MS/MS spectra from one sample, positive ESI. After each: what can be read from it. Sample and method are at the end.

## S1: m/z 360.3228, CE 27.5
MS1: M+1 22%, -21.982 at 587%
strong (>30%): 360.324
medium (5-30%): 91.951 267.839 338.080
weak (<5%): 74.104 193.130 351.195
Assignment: Tentative composition C22H43NNaO+. Another ion of the same compound would help confirm this. Retention 5.9 min.

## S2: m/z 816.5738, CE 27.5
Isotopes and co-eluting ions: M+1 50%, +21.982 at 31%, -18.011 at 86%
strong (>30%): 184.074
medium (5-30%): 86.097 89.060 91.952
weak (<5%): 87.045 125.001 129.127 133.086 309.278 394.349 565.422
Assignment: Small ions: 89.060 C4H9O2+, 86.097 C5H12N+. Retention 6.0 min.

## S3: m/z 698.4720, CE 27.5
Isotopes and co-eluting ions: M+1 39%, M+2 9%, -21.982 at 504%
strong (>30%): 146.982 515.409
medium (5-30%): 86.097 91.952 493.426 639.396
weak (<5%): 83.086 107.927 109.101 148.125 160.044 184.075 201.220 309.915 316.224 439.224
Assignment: Probably PC 28:1, C36H70NO8P, as [M+Na]+. Confidence 0.81. Retention 6.0 min.
Fragment ions: 86.097 = C5H12N+; 146.982 = C2H5NaO4P+; 639.396 = C33H61NaO8P+ (C3H9N lost)

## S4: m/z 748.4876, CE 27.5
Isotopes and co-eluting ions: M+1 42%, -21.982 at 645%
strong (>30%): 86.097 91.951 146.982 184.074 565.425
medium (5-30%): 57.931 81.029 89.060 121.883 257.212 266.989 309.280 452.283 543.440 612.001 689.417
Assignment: Ion C40H72NNaO8P+, likely [M+Na]+ of C40H72NO8P; structure open. Class: Glycerophospholipids. Confidence 0.92. Retention 6.0 min.
Fragment ions: 86.097 = C5H12N+; 146.982 = C2H5NaO4P+; 257.212 = C15H29O3+; 689.417 = C37H63NaO8P+ (C3H9N lost)

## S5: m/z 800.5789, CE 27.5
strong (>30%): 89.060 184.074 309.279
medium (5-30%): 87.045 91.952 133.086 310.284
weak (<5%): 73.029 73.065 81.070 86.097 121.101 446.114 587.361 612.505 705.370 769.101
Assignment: Small ions: 89.060 C4H9O2+, 87.045 C4H7O2+. Often a marker: 89.060 (polyethylene glycol unit); isomers are possible. The spectrum may be mixed. Retention 6.1 min.

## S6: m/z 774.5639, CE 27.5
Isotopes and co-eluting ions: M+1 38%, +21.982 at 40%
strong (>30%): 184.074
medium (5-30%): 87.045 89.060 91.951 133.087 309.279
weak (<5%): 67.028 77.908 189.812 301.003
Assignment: Tentative composition C42H81NO9P+. Class: Glycerophospholipids. Confidence 0.71. Retention 6.1 min.
Fragment ions: 87.045 = C4H7O2+; 184.074 = C5H15NO4P+; 309.279 = C20H37O2+

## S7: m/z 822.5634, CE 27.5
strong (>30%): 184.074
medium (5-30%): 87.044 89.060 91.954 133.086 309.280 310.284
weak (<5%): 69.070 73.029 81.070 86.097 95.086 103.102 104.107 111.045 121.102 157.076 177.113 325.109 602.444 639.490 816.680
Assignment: A weak lead: PC 38:6;O, C46H80NO9P, [M+H]+. The call may need more than this one scan. Confidence 0.53. The spectrum may be mixed. Retention 6.1 min.
Fragment ions: 87.044 = C4H7O2+; 184.074 = C5H15NO4P+; 309.280 = C20H37O2+

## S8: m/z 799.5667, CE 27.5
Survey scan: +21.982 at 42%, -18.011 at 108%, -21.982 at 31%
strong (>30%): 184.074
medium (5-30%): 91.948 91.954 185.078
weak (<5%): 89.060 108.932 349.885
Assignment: Probably PC 36:4;O, C44H80NO9P, as [M+H]+. The selected precursor is its M+1 isotope peak. Confidence 0.80. Retention 6.1 min.

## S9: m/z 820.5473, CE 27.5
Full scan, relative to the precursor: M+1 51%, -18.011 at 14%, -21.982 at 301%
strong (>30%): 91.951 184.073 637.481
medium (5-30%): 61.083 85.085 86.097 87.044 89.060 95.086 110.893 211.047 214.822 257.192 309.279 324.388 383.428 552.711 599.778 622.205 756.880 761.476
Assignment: Probably PC 36:4;O, C44H80NO9P, as [M+Na]+. Another ion of the same compound would help confirm this. Confidence 0.75. Retention 6.1 min.
Fragment ions: 86.097 = C5H12N+; 87.044 = C4H7O2+; 95.086 = C7H11+; 257.192 = C18H25O+; 383.428 = C26H55O+; 761.476 = C41H71NaO9P+ (C3H9N lost)

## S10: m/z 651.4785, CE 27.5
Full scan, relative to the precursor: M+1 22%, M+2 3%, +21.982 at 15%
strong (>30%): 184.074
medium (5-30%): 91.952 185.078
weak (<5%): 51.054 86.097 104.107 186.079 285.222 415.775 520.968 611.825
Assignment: Lipid PC 26:0 (C34H68NO8P, [M+H]+); chains and positions are not fixed. The selected precursor is its M+1 isotope peak. Confidence 0.91. Retention 6.2 min.

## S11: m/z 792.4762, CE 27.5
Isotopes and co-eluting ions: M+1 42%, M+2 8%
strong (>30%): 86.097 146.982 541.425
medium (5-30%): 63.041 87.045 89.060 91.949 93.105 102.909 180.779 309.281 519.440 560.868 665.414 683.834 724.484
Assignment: Small ions: 89.060 C4H9O2+, 87.045 C4H7O2+, 86.097 C5H12N+. Often a marker: 89.060 (polyethylene glycol unit), 86.097 (leucine or isoleucine immonium); isomers are possible. Retention 6.2 min.

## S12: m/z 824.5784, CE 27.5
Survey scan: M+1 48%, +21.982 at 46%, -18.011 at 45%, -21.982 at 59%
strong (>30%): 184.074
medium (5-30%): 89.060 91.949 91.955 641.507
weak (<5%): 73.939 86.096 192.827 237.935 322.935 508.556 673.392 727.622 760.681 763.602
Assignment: Probably PC 38:5;O, C46H82NO9P, as [M+H]+. This scan alone may not settle the call. Confidence 0.75. Retention 6.3 min.
Fragment ions: 184.074 = C5H15NO4P+

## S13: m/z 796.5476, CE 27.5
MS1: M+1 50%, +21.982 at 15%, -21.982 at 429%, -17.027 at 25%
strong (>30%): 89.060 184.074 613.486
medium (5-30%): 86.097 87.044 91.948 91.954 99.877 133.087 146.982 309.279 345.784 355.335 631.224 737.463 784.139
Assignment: Tentative composition C44H79NO9P+. Confidence 0.64. Retention 6.3 min.
Fragment ions: 86.097 = C5H12N+; 87.044 = C4H7O2+; 184.074 = C5H15NO4P+; 309.279 = C20H37O2+; 355.335 = C26H43+

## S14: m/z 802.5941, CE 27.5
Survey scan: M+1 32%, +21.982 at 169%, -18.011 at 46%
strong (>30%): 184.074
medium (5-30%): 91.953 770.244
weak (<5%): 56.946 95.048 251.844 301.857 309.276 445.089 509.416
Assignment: Probably PC 36:2;O, C44H84NO9P, as [M+H]+. Confidence 0.80. Retention 6.3 min.
Fragment ions: 184.074 = C5H15NO4P+; 509.416 = C31H58O3P+

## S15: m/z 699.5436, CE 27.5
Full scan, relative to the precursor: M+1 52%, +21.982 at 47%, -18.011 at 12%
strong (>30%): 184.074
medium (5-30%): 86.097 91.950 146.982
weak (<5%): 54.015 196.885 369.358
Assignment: Ion C39H76N2O6P+, likely [M+H]+ of C39H75N2O6P; structure open. Class: Sphingolipids. Confidence 0.71. Retention 6.3 min.
Fragment ions: 86.097 = C5H12N+; 184.074 = C5H15NO4P+

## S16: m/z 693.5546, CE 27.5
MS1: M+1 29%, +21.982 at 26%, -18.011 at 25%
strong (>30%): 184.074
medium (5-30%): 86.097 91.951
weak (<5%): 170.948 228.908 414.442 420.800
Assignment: Probably SM 32:0;O3, C37H77N2O7P, as [M+H]+. Confidence 0.72. Retention 6.3 min.
Fragment ions: 86.097 = C5H12N+; 184.074 = C5H15NO4P+

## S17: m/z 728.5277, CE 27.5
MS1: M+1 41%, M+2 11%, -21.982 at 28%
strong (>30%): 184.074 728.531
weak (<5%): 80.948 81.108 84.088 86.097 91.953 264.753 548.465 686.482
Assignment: Ion C40H75NO8P+, likely [M+H]+ of C40H74NO8P; structure open. Class: Glycerophospholipids. Confidence 0.71. Retention 6.4 min.
Fragment ions: 86.097 = C5H12N+; 184.074 = C5H15NO4P+; 728.531 = C40H75NO8P+ (precursor)

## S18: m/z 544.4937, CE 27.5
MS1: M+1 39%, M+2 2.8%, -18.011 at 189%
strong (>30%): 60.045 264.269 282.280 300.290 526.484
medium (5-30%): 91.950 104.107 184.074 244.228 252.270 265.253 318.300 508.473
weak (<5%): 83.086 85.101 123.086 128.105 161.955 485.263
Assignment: A weak lead: Cer 32:0;O4, C32H65NO5, [M+H]+. Confidence 0.63. Retention 6.4 min.
Fragment ions: 60.045 = C2H6NO+; 83.086 = C6H11+; 85.101 = C6H13+; 104.107 = C5H14NO+; 244.228 = C14H30NO2+; 252.270 = C17H34N+; 264.269 = C18H34N+; 265.253 = C18H33O+; 282.280 = C18H36NO+; 300.290 = C18H38NO2+; 318.300 = C18H40NO3+; 508.473 = C32H62NO3+ (2 H2O lost); 526.484 = C32H64NO4+ (H2O lost)

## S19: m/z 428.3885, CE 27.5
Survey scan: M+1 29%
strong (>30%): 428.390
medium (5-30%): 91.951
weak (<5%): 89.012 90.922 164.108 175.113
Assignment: Ion formula C29H50NO+; adduct and structure open. Another ion of the same compound would help confirm this. Retention 6.4 min.

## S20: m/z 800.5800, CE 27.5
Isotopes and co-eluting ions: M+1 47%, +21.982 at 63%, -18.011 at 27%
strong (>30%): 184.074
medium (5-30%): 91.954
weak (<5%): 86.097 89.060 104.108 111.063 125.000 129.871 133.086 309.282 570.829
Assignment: Probably PC 36:3;O, C44H82NO9P, as [M+H]+. Confidence 0.73. Retention 6.4 min.
Fragment ions: 184.074 = C5H15NO4P+

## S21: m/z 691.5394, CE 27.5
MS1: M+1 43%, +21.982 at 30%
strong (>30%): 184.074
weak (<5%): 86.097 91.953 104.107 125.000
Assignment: Probably SM 32:1;O3, C37H75N2O7P, as [M+H]+. This scan alone may not settle the call. Confidence 0.74. Retention 6.4 min.
Fragment ions: 184.074 = C5H15NO4P+

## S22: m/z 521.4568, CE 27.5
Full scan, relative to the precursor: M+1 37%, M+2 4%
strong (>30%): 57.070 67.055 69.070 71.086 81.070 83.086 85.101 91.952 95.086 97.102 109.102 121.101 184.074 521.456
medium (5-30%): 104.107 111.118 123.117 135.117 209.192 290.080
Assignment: Small ions: 135.117 C10H15+, 123.117 C9H15+, 111.118 C8H15+, 109.102 C8H13+, 104.107 C5H14NO+, 97.102 C7H13+, 95.086 C7H11+, 85.101 C6H13+, 83.086 C6H11+, 81.070 C6H9+, 71.086 C5H11+, 69.070 C5H9+, 67.055 C5H7+, 57.070 C4H9+. Often a marker: 104.107 (choline); isomers are possible. Retention 6.4 min.

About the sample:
Sample origin: Mus musculus
Instrument: Thermo Q Exactive Orbitrap
Sample: medium: linoleic acid-enriched diet; material: blood plasma; treatment: vehicle; sample source: Plasma
Dataset: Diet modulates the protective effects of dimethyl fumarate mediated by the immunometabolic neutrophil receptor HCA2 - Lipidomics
